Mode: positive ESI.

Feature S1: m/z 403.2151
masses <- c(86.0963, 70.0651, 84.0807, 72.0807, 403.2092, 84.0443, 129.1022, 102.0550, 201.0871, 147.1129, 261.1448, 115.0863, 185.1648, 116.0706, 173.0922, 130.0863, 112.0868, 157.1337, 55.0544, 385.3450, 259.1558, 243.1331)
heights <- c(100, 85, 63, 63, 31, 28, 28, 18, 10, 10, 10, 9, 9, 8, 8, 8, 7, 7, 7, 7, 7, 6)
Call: By mass alone: 173.0922 C7H13N2O3+, 157.1337 C8H17N2O+, 147.1129 C6H15N2O2+, 130.0863 C6H12NO2+, 129.1022 C6H13N2O+, 116.0706 C5H10NO2+, 115.0863 C5H11N2O+, 112.0868 C5H10N3+, 102.0550 C4H8NO2+, 86.0963 C5H12N+, 84.0807 C5H10N+, 84.0443 C4H6NO+, 72.0807 C4H10N+, 70.0651 C4H8N+, 55.0544 C4H7+. Often a marker: 86.0963 (leucine or isoleucine immonium), 84.0807 (lysine or pipecolate immonium), 84.0443 (glutamate or glutamine fragment); isomers are possible. No confident formula. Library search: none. tR 2.1 min.

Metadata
Species: Mus musculus
Mass spectrometer: Q Exactive
Study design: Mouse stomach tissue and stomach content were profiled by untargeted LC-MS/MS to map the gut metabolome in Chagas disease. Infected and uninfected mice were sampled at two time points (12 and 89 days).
Stomach position: right
Material: stomach tissue
Health: Chagas disease (infected)
Time: 89 days
Method: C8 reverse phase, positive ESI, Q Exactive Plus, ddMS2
Project: Mice GIMap Stomach Positive
Accession: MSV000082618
